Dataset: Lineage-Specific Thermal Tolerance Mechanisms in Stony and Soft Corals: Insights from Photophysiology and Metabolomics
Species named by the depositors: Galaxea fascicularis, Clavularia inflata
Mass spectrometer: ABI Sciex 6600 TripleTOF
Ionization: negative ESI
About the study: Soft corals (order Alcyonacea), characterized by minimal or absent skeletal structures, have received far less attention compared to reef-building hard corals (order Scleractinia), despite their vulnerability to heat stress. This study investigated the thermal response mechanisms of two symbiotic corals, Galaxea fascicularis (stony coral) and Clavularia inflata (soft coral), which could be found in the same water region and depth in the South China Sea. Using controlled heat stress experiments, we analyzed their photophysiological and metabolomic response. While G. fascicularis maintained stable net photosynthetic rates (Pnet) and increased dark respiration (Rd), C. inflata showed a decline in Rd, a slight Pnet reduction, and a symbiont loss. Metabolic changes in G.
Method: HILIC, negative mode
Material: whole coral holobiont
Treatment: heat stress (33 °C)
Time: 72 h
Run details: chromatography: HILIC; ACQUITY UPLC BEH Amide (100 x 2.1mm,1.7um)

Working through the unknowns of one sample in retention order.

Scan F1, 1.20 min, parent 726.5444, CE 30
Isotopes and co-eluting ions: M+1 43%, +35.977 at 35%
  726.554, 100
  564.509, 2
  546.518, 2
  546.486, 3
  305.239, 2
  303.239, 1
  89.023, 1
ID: Tentative formulas, best first: C41H77NO7P-, score 0.68. The first would be C41H78NO7P as [M-H]-. Under C41H77NO7P-: peaks explained: 564.509 C32H71NO4P-, 546.486 C35H64NO3-, 89.023 C3H5O3-. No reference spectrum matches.

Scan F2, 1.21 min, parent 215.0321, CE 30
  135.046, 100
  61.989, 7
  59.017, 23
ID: Tentative composition C5H12O7P-. Much of the strong signal is not assigned to this ion.

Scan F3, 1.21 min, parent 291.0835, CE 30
  273.190, 15
  213.015, 39
  203.010, 38
  175.145, 12
  175.016, 35
  161.137, 11
  161.052, 17
  143.074, 11
  129.056, 100 <C6H9O3->
  125.034, 47
  125.025, 15 <C6H5O3->
  111.044, 44 <C4H8NaO2->
  83.050, 68 <C5H7O->
  71.020, 7
  59.014, 24 <C2H3O2->
  57.037, 13
  43.018, 12 <C2H3O->
ID: Tentative composition C13H16NaO6-. This ion alone may not settle the call. The spectrum may be mixed.

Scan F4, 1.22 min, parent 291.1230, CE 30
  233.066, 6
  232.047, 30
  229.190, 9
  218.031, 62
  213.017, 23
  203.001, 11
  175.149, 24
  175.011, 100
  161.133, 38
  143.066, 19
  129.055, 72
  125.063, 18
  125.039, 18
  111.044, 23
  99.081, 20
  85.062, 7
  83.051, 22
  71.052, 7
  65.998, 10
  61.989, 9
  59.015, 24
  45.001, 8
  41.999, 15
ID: Tentative composition C16H19O5-. Much of the strong signal is not assigned to this ion. The spectrum may be mixed.

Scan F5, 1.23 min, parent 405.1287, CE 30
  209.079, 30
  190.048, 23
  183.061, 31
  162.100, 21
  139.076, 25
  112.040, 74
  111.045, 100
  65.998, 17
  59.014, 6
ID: Tentative formulas, best first: C19H21N2O8-, score 0.82. The first would be C19H22N2O8 as [M-H]-. Under C19H21N2O8-: fragments: 209.079 C6H13N2O6-, 183.061 C4H11N2O6-, 139.076 C8H11O2-, 112.040 C5H6NO2-, 111.045 C6H7O2-, 65.998 C3NO-, 59.014 C2H3O2-. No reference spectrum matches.

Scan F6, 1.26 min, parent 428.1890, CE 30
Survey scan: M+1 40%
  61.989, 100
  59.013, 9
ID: Tentative composition C20H30NO9-.

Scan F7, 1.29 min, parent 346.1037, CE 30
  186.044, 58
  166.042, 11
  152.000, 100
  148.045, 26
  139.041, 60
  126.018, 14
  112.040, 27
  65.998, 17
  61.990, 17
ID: Fragments with one fitting formula: 112.040 C5H6NO2-. No formula scored well. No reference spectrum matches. The spectrum may be mixed.

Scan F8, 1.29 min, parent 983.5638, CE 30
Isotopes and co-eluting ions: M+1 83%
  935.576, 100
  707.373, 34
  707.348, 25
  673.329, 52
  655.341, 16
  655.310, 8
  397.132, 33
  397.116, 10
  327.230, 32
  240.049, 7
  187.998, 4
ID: Tentative composition C55H84O13P-.

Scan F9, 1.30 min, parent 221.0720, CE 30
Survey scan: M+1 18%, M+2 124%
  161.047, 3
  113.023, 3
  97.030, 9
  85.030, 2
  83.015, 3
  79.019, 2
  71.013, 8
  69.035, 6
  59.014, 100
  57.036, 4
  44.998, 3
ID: Fragments with one fitting formula: 69.035 C4H5O-, 59.014 C2H3O2-. No formula scored well. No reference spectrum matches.

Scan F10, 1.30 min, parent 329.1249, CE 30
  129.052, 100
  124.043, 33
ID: Tentative composition C15H21O8-. This ion alone may not settle the call. Much of the strong signal is not assigned to this ion. The spectrum may be mixed.

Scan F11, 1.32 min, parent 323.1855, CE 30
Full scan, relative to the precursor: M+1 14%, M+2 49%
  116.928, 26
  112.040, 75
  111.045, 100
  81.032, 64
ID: Tentative composition C18H27O5-. Much of the strong signal is not assigned to this ion.

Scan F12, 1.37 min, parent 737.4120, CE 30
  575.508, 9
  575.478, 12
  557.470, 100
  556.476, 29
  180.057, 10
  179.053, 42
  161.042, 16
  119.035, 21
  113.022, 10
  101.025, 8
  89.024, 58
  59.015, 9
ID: Fragments with one fitting formula: 101.025 C4H5O3-, 89.024 C3H5O3-. No formula scored well. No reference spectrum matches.

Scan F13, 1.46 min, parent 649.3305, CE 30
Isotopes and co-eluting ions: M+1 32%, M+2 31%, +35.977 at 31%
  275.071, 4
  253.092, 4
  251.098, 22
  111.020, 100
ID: Fragments with one fitting formula: 111.020 C4H3N2O2-. Tentative formulas, best first: C27H50N6O10P-, score 0.11. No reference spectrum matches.

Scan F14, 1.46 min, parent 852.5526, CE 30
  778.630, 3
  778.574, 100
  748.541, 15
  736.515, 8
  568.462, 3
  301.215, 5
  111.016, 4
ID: Tentative composition C50H79NO8P-. The spectrum may be mixed.

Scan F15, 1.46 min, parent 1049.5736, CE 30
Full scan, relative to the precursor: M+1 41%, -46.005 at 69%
  1049.575, 100 <precursor>
  1005.506, 12 <C47H82F3O15P2->
  931.544, 12
  539.320, 13
  537.303, 22
  301.234, 20
  301.211, 20
  275.211, 10
  275.197, 5
  253.090, 17
  117.020, 27 <C4H5O4->
  116.926, 44
  111.021, 6 <C2H8O3P->
  89.026, 2
ID: Tentative composition C50H90F3O15P2-. This ion alone may not settle the call.
